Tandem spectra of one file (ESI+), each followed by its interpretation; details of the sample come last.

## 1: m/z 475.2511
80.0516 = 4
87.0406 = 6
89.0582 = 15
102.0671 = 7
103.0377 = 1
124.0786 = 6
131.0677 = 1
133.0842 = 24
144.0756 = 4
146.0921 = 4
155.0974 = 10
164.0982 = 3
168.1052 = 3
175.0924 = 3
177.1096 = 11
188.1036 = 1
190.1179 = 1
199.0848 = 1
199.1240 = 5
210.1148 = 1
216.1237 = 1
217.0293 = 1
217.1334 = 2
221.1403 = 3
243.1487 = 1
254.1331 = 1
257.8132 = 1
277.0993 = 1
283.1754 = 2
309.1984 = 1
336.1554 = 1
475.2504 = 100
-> Best ion formula, uncertain: C21H40NaO10+. This ion alone may not settle the call. Elutes at 3.9 min.

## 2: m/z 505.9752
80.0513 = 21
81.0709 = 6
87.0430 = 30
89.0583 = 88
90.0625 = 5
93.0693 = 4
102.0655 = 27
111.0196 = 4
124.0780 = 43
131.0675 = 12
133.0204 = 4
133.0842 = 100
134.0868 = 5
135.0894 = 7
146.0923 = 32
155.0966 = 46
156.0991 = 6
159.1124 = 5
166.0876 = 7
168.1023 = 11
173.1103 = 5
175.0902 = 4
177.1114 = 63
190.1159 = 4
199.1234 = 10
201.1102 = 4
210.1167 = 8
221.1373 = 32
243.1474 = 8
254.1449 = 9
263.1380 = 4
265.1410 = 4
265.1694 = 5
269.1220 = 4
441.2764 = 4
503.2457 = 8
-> Small ions: 102.0655 C3H8N3O+, 87.0430 C4H7O2+. Formula: undetermined. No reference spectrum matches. Elutes at 4.0 min.

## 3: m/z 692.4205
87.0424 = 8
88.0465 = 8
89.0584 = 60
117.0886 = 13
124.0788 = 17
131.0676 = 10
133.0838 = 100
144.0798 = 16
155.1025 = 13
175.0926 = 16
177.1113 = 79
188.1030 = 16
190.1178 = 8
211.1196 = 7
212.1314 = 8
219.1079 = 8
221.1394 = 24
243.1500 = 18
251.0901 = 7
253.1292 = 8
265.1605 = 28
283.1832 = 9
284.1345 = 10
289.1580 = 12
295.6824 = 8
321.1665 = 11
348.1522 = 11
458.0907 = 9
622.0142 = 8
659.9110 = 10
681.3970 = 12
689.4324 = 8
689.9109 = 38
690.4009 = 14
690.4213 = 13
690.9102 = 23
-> Best ion formula, uncertain: C34H62NO13+. This scan alone may not settle the call. Elutes at 3.9 min.

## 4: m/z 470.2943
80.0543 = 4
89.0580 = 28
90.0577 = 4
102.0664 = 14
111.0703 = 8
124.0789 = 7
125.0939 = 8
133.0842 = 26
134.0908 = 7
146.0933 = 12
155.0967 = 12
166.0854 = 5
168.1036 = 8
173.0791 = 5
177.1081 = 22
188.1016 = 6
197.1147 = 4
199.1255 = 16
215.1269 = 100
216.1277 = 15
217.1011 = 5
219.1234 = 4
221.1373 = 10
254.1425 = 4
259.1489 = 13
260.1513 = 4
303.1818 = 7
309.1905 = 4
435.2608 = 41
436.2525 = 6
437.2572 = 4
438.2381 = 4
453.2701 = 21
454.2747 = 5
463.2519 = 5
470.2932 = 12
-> Best ion formula, uncertain: C21H44NO10+. This scan alone may not settle the call. Elutes at 3.9 min.

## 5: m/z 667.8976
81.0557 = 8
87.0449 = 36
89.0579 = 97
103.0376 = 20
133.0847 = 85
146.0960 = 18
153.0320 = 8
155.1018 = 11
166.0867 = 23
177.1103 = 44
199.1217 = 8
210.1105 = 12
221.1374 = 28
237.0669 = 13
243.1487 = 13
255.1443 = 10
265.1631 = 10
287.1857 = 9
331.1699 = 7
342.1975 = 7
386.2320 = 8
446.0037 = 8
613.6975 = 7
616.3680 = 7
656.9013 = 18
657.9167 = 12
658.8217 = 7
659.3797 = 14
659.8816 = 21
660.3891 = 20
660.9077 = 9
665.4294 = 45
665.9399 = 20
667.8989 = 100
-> Small ions: 166.0867 C9H12NO2+, 146.0960 C10H12N+, 87.0449 C4H7O2+. Formula: undetermined. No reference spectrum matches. Elutes at 3.8 min.

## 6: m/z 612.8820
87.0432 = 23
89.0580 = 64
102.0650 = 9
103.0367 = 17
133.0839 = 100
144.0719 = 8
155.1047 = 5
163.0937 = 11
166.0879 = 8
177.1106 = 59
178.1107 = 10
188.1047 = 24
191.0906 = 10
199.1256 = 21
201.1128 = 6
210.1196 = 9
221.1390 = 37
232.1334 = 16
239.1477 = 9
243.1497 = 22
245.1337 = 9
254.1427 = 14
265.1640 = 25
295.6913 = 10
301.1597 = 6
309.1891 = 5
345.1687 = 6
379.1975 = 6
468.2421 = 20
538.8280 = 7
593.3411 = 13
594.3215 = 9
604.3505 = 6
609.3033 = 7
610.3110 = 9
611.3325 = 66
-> Small ions: 102.0650 C3H8N3O+, 87.0432 C4H7O2+. Formula: undetermined. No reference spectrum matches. Elutes at 3.8 min.

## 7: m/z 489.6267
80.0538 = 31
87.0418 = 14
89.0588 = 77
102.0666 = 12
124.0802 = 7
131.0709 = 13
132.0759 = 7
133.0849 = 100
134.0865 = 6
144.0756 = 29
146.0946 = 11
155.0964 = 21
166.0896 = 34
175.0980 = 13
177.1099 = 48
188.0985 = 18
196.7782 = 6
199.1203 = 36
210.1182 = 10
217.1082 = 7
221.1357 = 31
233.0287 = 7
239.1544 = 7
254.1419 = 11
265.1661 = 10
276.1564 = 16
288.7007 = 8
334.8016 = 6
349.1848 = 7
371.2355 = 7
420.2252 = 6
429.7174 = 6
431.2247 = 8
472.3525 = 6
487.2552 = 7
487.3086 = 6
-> Small ions: 144.0756 C5H10N3O2+, 131.0709 C6H11O3+, 89.0588 C4H9O2+. Formula: undetermined. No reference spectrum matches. Elutes at 3.9 min.

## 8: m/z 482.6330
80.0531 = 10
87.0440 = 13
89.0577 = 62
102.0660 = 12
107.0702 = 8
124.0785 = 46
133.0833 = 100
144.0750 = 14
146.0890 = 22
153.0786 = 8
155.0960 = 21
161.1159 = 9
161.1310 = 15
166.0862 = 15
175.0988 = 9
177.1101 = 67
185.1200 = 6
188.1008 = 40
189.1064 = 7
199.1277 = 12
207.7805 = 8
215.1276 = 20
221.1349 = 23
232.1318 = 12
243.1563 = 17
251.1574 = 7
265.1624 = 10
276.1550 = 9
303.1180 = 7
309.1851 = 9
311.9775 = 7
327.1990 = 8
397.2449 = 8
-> Small ions: 107.0702 C4H11O3+, 87.0440 C4H7O2+. Formula: undetermined. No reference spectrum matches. Elutes at 3.9 min.

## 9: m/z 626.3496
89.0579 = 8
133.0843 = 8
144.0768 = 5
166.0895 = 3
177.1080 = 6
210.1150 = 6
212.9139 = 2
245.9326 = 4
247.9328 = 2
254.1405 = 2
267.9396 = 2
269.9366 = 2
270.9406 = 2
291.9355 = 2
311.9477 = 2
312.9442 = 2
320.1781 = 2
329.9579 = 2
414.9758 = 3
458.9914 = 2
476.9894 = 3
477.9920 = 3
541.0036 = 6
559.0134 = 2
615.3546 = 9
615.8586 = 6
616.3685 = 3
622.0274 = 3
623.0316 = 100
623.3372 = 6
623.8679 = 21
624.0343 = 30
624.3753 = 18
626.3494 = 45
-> Best ion formula, uncertain: C30H53NNaO11+. This ion alone may not settle the call. Much of the strong signal is not assigned to this ion. Elutes at 3.8 min.

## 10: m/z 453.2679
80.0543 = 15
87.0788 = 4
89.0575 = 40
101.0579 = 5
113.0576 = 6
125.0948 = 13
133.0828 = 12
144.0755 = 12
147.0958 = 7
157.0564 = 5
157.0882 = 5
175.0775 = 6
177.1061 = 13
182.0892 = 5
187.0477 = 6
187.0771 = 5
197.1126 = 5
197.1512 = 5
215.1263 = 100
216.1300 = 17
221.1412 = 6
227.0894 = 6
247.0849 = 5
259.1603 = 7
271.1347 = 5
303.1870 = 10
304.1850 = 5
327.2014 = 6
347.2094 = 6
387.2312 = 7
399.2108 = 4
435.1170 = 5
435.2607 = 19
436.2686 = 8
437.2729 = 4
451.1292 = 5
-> Best ion formula, uncertain: C21H41O10+. This scan alone may not settle the call. Elutes at 3.9 min.

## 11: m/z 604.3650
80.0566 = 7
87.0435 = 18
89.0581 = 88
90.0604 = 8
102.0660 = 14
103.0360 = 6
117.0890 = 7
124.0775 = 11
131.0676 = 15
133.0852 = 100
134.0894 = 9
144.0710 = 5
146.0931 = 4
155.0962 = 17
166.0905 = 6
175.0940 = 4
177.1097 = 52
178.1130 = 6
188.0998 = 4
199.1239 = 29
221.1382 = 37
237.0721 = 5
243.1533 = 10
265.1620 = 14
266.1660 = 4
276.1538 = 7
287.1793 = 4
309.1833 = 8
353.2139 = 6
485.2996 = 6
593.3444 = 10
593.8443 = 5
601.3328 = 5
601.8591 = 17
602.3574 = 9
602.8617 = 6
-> Best ion formula, uncertain: C30H54NO11+. This scan alone may not settle the call. Elutes at 3.8 min.

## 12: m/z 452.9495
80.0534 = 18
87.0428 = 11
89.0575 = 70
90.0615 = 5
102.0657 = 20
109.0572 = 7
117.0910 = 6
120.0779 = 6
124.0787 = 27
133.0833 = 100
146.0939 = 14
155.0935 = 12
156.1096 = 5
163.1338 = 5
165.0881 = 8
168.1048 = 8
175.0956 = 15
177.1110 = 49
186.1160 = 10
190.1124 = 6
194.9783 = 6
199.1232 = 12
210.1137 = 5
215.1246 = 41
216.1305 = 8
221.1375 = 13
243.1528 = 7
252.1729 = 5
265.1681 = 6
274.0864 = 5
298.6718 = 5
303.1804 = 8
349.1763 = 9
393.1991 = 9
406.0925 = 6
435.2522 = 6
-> Small ions: 117.0910 C6H13O2+, 102.0657 C3H8N3O+, 87.0428 C4H7O2+. Formula candidates: C12H17BrCl2KN4O3+ (61% of fragment height). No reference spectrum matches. Elutes at 3.9 min.

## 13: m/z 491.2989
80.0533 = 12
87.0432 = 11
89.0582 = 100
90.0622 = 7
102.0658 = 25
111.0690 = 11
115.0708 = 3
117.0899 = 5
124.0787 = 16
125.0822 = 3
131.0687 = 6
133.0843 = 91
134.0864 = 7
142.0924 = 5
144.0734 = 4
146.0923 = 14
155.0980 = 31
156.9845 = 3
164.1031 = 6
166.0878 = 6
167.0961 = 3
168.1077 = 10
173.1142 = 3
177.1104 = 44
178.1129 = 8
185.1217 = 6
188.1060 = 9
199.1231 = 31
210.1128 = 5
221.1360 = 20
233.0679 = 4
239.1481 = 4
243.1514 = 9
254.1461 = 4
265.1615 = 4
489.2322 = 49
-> Best ion formula, uncertain: C28H43O7+. This scan alone may not settle the call. Much of the strong signal is not assigned to this ion. Elutes at 3.9 min.

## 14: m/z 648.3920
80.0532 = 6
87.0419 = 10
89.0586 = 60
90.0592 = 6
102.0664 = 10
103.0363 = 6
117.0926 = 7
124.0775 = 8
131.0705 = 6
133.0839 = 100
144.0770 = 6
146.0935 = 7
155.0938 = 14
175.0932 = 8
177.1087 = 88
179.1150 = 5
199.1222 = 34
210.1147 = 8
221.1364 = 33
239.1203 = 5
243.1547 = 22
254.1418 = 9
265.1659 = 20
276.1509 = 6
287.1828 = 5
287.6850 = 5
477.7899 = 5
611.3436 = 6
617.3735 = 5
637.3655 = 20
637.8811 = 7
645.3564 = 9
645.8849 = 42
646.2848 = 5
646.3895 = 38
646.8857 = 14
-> Best ion formula, uncertain: C32H58NO12+. This scan alone may not settle the call. Much of the strong signal is not assigned to this ion. Elutes at 3.8 min.

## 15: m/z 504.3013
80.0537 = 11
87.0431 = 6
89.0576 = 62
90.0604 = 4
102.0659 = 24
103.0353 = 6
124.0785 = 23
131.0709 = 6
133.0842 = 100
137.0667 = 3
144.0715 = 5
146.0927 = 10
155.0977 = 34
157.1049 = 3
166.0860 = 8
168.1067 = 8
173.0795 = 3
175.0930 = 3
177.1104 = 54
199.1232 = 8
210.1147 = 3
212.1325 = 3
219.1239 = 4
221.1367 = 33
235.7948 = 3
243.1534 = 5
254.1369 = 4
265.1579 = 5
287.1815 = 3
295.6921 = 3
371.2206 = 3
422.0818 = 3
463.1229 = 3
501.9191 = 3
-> Best ion formula, uncertain: C21H46NO12+. This scan alone may not settle the call. Much of the strong signal is not assigned to this ion. Elutes at 3.9 min.

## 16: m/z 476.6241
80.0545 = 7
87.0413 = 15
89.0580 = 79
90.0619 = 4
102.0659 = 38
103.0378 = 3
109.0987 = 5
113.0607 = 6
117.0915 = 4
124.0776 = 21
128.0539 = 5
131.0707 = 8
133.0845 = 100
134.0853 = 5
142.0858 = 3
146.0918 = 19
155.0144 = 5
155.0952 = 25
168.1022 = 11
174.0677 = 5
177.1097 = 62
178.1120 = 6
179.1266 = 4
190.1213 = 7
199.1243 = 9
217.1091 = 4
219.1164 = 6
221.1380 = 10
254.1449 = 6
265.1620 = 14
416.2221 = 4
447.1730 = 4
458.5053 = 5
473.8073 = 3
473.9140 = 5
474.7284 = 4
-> Small ions: 146.0918 C5H12N3O2+, 131.0707 C6H11O3+. Formula: undetermined. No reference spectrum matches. Elutes at 3.9 min.

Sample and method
Sample origin: Homo sapiens
Mass spectrometer: maXis
Preparation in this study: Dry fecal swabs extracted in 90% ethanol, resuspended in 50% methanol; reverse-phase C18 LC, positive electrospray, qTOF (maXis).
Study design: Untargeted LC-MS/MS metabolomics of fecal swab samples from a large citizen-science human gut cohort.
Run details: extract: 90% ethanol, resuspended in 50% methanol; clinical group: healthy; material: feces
Title: AmericanGut3K dataset
Keywords: Fecal
Accession: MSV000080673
